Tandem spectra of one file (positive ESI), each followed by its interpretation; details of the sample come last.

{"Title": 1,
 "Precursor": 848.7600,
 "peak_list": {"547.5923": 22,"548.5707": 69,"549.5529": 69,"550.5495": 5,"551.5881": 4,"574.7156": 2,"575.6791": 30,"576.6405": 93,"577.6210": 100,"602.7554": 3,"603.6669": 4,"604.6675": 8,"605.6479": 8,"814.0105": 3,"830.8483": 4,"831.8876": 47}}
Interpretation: Ion formula C53H100NO6+; adduct and structure open. The selected precursor is its M+2 isotope peak. It comes off at 27.3 min.

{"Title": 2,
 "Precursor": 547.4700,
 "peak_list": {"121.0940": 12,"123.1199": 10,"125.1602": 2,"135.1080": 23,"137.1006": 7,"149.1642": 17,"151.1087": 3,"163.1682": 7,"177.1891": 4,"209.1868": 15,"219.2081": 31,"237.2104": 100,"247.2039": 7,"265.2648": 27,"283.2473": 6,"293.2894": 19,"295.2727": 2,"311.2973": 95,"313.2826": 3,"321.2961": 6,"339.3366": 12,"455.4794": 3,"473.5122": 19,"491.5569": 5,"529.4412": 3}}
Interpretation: Ion formula probably C35H63O4+. A better scan would help confirm this. Much of the strong signal is not assigned to this ion. It comes off at 27.3 min.

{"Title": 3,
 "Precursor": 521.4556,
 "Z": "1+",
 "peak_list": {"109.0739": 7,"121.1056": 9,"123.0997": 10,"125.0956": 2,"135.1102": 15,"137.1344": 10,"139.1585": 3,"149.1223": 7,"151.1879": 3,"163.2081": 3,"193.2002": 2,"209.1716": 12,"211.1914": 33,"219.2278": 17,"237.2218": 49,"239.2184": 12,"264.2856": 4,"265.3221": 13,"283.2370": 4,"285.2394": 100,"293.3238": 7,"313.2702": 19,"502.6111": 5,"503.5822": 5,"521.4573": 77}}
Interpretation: Ion formula probably C33H61O4+. Much of the strong signal is not assigned to this ion. It comes off at 27.3 min.

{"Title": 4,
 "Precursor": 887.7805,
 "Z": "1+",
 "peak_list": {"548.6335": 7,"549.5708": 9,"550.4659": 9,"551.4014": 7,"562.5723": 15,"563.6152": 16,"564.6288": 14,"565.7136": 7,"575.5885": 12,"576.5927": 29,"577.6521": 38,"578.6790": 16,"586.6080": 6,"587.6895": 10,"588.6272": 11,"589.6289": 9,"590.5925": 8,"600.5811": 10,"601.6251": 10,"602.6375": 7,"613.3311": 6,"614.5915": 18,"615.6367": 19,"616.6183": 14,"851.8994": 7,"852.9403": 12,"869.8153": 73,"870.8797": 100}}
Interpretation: Ion formula probably C55H103N2O6+. Another ion of the same compound would help confirm this. It comes off at 27.3 min.

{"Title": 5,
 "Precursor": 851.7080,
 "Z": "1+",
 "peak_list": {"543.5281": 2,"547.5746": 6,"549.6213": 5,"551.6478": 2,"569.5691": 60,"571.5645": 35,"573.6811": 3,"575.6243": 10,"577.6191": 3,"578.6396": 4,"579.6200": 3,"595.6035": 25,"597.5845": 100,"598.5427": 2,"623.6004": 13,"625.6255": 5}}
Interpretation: Ion formula C53H96NaO6+; adduct and structure open. A better scan would help confirm this. It comes off at 27.3 min.

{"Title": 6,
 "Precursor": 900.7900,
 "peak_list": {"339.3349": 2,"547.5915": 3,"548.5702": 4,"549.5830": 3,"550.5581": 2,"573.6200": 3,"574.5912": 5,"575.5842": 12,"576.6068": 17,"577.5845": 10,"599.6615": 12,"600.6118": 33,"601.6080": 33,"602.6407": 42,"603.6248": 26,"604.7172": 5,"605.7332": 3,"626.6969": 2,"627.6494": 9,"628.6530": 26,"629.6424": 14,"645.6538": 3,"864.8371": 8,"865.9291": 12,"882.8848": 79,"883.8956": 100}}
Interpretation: Ion formula probably C57H104NO6+. The selected precursor is its M+2 isotope peak. It comes off at 27.5 min.

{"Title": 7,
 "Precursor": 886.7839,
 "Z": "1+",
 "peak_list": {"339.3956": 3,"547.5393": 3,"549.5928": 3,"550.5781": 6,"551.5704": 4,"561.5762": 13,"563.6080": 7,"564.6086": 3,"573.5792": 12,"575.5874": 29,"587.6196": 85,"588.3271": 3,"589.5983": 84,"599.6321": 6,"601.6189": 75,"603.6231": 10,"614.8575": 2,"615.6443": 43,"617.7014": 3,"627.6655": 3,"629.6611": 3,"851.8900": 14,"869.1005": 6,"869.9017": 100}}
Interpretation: Ion formula probably C56H104NO6+. It comes off at 27.6 min.

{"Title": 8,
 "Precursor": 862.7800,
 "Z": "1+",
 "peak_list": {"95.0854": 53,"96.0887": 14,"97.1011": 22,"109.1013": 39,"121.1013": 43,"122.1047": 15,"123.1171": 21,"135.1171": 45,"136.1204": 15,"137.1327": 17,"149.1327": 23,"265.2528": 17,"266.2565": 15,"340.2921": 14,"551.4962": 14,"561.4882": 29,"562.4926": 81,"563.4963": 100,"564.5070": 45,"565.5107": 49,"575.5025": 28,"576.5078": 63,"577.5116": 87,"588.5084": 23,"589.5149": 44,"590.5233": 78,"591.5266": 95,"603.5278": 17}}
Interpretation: By mass alone: 149.1327 C11H17+, 137.1327 C10H17+, 135.1171 C10H15+, 123.1171 C9H15+, 121.1013 C9H13+, 109.1013 C8H13+, 97.1011 C7H13+, 95.0854 C7H11+. Formula: undetermined. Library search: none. It comes off at 27.6 min.

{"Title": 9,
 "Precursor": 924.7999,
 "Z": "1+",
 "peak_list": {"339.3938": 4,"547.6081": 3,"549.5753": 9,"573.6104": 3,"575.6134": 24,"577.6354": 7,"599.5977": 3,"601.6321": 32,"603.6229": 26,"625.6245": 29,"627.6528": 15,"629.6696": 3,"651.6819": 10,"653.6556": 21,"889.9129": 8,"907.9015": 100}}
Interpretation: Ion formula probably C59H106NO6+. It comes off at 27.6 min.

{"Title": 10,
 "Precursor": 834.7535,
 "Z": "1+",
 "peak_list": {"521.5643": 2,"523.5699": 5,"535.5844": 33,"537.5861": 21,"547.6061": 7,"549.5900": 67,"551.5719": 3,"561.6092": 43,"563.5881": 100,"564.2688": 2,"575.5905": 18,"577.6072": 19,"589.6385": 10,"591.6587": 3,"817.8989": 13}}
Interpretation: Ion formula C52H100NO6+; adduct and structure open. A better scan would help confirm this. It comes off at 27.6 min.

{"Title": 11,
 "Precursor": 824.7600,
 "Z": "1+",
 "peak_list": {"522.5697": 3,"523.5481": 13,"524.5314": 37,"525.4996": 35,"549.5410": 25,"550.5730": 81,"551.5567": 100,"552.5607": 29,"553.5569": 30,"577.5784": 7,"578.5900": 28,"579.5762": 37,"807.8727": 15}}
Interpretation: Ion formula C51H100NO6+; adduct and structure open. The selected precursor is its M+2 isotope peak. It comes off at 27.8 min.

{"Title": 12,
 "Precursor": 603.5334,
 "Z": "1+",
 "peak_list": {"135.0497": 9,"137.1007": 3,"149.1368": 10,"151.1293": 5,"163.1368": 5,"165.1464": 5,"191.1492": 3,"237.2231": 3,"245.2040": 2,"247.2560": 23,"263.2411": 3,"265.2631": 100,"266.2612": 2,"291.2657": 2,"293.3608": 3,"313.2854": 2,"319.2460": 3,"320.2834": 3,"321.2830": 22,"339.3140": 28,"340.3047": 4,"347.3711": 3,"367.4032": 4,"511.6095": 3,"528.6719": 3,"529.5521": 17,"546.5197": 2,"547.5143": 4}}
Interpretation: Ion formula probably C39H71O4+. A better scan would help confirm this. Much of the strong signal is not assigned to this ion. It comes off at 27.8 min.

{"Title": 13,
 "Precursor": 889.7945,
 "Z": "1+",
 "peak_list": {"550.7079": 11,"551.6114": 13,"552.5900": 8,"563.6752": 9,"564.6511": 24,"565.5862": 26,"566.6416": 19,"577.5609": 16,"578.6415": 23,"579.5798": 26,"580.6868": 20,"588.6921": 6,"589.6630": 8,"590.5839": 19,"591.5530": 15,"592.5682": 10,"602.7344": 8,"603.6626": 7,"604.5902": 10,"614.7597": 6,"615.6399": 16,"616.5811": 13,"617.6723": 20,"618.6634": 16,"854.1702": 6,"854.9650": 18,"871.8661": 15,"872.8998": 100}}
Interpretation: Ion formula probably C55H105N2O6+. Another ion of the same compound would help confirm this. It comes off at 27.8 min.

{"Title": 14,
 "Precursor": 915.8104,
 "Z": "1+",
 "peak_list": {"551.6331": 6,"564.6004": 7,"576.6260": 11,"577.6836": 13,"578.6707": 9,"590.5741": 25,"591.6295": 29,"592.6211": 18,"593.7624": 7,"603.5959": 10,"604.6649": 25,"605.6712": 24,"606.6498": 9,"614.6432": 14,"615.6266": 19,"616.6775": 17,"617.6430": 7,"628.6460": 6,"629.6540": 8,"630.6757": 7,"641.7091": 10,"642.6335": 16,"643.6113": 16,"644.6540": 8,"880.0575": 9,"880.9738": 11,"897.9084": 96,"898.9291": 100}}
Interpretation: Ion formula probably C57H107N2O6+. Another ion of the same compound would help confirm this. It comes off at 27.8 min.

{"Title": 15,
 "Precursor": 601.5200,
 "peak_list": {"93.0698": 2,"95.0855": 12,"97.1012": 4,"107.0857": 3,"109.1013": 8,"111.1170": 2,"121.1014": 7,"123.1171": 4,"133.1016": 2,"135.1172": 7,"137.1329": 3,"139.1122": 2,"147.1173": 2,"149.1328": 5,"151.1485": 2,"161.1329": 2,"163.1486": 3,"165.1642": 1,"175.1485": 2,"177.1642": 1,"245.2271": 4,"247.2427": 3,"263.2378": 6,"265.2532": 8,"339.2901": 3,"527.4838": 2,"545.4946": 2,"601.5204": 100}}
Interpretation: C39H69O4+; most likely C39H70O5 as [M+H-H2O]+. No structure assigned. Estimated probability 0.85. It comes off at 27.8 min.
Assigned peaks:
- 93.0698: C7H9+
- 95.0855: C7H11+
- 97.1012: C7H13+
- 107.0857: C8H11+
- 109.1013: C8H13+
- 111.1170: C8H15+
- 121.1014: C9H13+
- 123.1171: C9H15+
- 133.1016: C10H13+
- 135.1172: C10H15+
- 137.1329: C10H17+
- 139.1122: C9H15O+
- 147.1173: C11H15+
- 149.1328: C11H17+
- 151.1485: C11H19+
- 161.1329: C12H17+
- 163.1486: C12H19+
- 165.1642: C12H21+
- 175.1485: C13H19+
- 177.1642: C13H21+
- 245.2271: C18H29+
- 247.2427: C18H31+
- 263.2378: C18H31O+
- 265.2532: C18H33O+
- 339.2901: C21H39O3+
- 527.4838: C36H63O2+ (loss of C3H6O2)
- 545.4946: C36H65O3+ (loss of C3H4O)
- 601.5204: precursor

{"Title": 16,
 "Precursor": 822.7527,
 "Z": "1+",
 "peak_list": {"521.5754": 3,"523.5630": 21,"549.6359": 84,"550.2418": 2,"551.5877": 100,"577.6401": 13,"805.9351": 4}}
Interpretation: Ion formula C51H100NO6+; adduct and structure open. A better scan would help confirm this. It comes off at 27.9 min.

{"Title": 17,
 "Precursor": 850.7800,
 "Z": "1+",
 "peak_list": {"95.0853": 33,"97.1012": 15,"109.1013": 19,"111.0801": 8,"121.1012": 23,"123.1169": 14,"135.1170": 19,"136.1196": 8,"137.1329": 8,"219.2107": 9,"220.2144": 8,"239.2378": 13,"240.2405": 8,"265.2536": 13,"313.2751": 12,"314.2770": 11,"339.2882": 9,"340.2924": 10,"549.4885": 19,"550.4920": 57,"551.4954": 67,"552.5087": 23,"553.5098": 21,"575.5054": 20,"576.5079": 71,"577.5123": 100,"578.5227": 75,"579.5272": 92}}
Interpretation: By mass alone: 137.1329 C10H17+, 135.1170 C10H15+, 123.1169 C9H15+, 121.1012 C9H13+, 111.0801 C7H11O+, 109.1013 C8H13+, 97.1012 C7H13+, 95.0853 C7H11+. Formula: undetermined. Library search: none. It comes off at 27.9 min.

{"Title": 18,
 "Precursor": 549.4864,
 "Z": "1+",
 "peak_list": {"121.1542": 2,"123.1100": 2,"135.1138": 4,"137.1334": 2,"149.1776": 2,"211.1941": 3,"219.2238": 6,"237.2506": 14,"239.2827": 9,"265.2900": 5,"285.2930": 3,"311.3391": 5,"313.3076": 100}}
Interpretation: Ion formula C35H65O4+; adduct and structure open. A better scan would help confirm this. It comes off at 27.9 min.

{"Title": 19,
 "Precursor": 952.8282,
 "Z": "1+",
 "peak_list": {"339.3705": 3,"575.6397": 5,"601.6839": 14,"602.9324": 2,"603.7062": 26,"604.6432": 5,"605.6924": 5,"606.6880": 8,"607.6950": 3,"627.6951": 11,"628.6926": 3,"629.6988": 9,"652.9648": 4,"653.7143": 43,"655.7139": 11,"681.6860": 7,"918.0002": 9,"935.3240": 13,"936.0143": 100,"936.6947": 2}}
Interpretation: Ion formula probably C61H110NO6+. A better scan would help confirm this. Much of the strong signal is not assigned to this ion. It comes off at 28.0 min.

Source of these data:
Source: Homo sapiens
Mass spectrometer: LTQ Orbitrap Velos
Preparation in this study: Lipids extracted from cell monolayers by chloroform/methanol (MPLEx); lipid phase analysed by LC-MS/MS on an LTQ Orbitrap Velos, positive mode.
Run details: extract: chloroform/methanol lipid phase (MPLEx); time: 48 h; material: hepatocarcinoma cell line cells; treatment: Ebola virus infection; method: lipidomics LC-MS/MS positive mode, LTQ Orbitrap Velos
Study: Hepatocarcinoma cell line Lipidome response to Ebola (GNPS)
Keywords: omics, lipidomics, Ebola
MassIVE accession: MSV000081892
